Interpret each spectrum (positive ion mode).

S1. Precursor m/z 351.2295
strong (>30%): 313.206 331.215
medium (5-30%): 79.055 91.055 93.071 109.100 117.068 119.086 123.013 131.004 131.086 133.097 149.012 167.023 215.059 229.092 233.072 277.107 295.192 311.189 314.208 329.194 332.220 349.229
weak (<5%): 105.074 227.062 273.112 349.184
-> No annotation. Observed at 473 s.

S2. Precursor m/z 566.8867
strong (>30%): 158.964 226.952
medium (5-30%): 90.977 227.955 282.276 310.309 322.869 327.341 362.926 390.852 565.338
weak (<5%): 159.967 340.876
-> Reads as inorganic or metal-containing ion. (p = 0.80). Observed at 571 s.

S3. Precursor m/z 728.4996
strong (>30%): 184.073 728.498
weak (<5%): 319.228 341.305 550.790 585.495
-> Candidate ion formulas, none certain: C36H76NO9P2+ (88% of fragment height). Observed at 551 s.

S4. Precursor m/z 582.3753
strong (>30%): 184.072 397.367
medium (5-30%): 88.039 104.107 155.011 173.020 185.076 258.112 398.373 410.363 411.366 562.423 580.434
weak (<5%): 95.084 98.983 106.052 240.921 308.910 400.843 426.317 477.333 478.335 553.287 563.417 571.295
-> Tentatively the lipid LPS 22:0 (C28H56NO9P, [M+H]+). This scan alone may not settle the call. (p = 0.56). Observed at 517 s.
Peaks:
  88.039 C3H6NO2+
  104.107 C5H14NO+
  155.011 C3H8O5P+
  173.020 C3H10O6P+
  184.072 C9H12O4+•
  258.112 C15H16NO3+
  397.367 C25H49O3+ (loss of C3H8NO6P)
  410.363 C25H48NO3+ (loss of C3H9O6P)

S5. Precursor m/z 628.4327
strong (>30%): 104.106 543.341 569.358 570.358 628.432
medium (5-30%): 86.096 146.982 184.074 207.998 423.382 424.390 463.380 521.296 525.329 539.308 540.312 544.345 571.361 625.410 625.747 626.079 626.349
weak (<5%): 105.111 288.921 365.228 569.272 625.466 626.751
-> C32H64NNaO7P+; most likely C32H64NO7P as [M+Na]+. No structure assigned. Class: Glycerophospholipids. (p = 0.75). Observed at 515 s.
Peaks:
  86.096 C5H12N+
  104.106 C5H14NO+
  146.982 C2H5NaO4P+
  207.998 C3H8NNaO6P+
  423.382 C25H52NaO3+
  463.380 C29H51O4+ (loss of C3H13NNaO3P)
  543.341 C27H53NaO7P+ (loss of C5H11N)
  569.358 C29H55NaO7P+ (loss of C3H9N)
  628.432 precursor

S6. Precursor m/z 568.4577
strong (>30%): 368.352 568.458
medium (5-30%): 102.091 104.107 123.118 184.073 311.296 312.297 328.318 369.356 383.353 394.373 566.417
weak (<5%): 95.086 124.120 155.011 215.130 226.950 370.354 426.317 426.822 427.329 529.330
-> C33H62NO6+; most likely C33H61NO6 as [M+H]+. No structure assigned. (p = 0.81). Observed at 486 s.
Structure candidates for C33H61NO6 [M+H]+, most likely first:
  CCCCCCCCCCCCCCCCCC(=O)OCCN1C(C)(C)CC(OC(=O)CCC(=O)O)CC1(C)C (in silico) (0.21)
  none of these (0.79)
Peaks:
  102.091 C5H12NO+
  104.107 C5H14NO+
  123.118 C9H15+
  184.073 C9H12O4+•
  311.296 C20H39O2+
  368.352 C23H46NO2+
  383.353 C24H47O3+ (loss of C9H15NO3)
  568.458 precursor

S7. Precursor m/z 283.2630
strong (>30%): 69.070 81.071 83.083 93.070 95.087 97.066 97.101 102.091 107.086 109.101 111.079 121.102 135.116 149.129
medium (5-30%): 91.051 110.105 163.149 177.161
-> Ion formula C18H35O2+; adduct and structure open. This scan alone may not settle the call. Observed at 508 s.

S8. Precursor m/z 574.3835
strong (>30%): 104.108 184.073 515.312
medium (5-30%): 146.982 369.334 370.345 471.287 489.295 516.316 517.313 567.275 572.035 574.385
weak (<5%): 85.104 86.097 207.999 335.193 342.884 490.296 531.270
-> C28H58NNaO7P+; most likely C28H58NO7P as [M+Na]+. No structure assigned. (p = 0.94). Observed at 467 s.
Peaks:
  86.097 C5H12N+
  104.108 C5H14NO+
  146.982 C2H5NaO4P+
  471.287 C23H45NaO6P+ (loss of C5H13NO)
  489.295 C23H47NaO7P+ (loss of C5H11N)
  515.312 C25H49NaO7P+ (loss of C3H9N)
  574.385 precursor

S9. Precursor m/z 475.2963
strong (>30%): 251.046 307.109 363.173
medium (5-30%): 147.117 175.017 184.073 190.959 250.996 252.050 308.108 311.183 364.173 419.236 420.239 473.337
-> C28H44O4P+; most likely C28H43O4P as [M+H]+. No structure assigned. (p = 0.90). Observed at 468 s.
Structure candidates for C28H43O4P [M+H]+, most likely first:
  bis(2,4-ditert-butylphenyl) hydrogen phosphate, CC(C)(C)c1ccc(OP(=O)(O)Oc2ccc(C(C)(C)C)cc2C(C)(C)C)c(C(C)(C)C)c1 (0.30)
  bis(2,6-ditert-butylphenyl) hydrogen phosphate, CC(C)(C)c1cccc(C(C)(C)C)c1OP(=O)(O)Oc1c(C(C)(C)C)cccc1C(C)(C)C (0.07)
  CC(C)(C)CC(C)(C)c1ccc(OP(=O)(O)Oc2ccc(C(C)(C)CC(C)(C)C)cc2)cc1 (0.04)
  bis(3,5-ditert-butylphenyl) hydrogen phosphate, CC(C)(C)c1cc(OP(=O)(O)Oc2cc(C(C)(C)C)cc(C(C)(C)C)c2)cc(C(C)(C)C)c1 (0.03)
  none of these (0.56)
Peaks:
  147.117 C11H15+
  251.046 C12H12O4P+
  307.109 C16H20O4P+ (loss of C12H24)
  363.173 C20H28O4P+ (loss of C8H16)
  419.236 C24H36O4P+ (loss of C4H8)

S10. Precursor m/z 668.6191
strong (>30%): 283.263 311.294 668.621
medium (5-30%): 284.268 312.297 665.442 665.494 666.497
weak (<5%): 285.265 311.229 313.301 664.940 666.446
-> Tentative composition C41H82NO5+. Observed at 536 s.
Peaks:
  283.263 C18H35O2+
  311.294 C20H39O2+
  668.621 precursor

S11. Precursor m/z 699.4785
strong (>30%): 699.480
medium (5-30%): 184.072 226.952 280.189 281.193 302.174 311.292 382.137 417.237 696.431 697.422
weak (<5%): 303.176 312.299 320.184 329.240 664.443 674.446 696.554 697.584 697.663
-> Tentative composition C38H69NO8P+. What was isolated is the M+1 isotope of that ion. Observed at 536 s.

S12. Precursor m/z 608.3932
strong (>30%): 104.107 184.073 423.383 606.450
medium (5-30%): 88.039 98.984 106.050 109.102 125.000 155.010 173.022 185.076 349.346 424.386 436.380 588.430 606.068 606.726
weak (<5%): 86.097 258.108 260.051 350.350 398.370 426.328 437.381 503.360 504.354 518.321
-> Tentatively the lipid LPS 24:1 (C30H58NO9P, [M+H]+). (p = 0.56). Observed at 518 s.
Peaks:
  88.039 C3H6NO2+
  98.984 H4O4P+
  104.107 C5H14NO+
  106.050 C3H8NO3+
  109.102 C8H13+
  125.000 C2H6O4P+
  155.010 C3H8O5P+
  173.022 C3H10O6P+
  184.073 C5H15NO4P+
  349.346 C24H45O+
  423.383 C27H51O3+ (loss of C3H8NO6P)
  436.380 C27H50NO3+ (loss of C3H9O6P)

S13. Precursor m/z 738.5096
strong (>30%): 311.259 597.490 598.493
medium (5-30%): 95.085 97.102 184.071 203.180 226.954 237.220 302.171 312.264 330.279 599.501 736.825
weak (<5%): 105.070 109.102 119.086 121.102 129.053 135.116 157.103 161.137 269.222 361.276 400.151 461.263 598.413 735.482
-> Tentative composition C41H73NO8P+. This scan alone may not settle the call. (p = 0.75). Observed at 583 s.
Peaks:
  95.085 C7H11+
  97.102 C7H13+
  109.102 C8H13+
  203.180 C15H23+
  311.259 C19H35O3+
  330.279 C22H36NO+
  597.490 C39H65O4+ (loss of C2H8NO4P)

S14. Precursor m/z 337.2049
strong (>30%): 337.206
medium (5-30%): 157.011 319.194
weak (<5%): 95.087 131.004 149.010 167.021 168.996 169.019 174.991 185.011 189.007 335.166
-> Tentative composition C19H30ClN2O+. This scan alone may not settle the call. Observed at 484 s.

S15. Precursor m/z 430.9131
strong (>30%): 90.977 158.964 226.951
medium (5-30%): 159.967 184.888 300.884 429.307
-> Likely salt cluster ion: C6H6O12Na7+. (p = 0.84). Observed at 591 s.

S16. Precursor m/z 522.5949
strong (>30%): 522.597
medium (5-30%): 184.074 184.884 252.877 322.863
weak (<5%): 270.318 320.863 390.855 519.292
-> Reads as inorganic or metal-containing ion. (p = 0.80). Observed at 567 s.

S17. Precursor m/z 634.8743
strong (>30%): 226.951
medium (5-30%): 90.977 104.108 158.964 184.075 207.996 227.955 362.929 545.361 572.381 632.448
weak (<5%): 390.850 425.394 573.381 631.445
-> Reads as inorganic or metal-containing ion. (p = 0.80). Observed at 581 s.

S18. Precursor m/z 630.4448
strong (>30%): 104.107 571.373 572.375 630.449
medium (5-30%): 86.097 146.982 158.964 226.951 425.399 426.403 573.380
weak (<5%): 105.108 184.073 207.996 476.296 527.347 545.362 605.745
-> Likely the lipid LPC 24:0 (C32H66NO7P, [M+Na]+). (p = 0.79). Observed at 558 s.
Peaks:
  86.097 C5H12N+
  104.107 C5H14NO+
  146.982 C2H5NaO4P+
  425.399 C27H53O3+
  571.373 C29H57NaO7P+ (loss of C3H9N)
  630.449 precursor

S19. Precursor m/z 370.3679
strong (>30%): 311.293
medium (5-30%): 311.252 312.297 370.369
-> Ion formula C23H48NO2+; adduct and structure open. Observed at 489 s.

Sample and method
Organism: Mus musculus
Mass spectrometer: impact
Preparation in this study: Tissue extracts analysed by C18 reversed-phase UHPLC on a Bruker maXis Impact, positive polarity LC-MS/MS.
Sample: method: C18 RP-UHPLC positive maXis Impact; treatment: GBS colonization; material: vagina
Keywords: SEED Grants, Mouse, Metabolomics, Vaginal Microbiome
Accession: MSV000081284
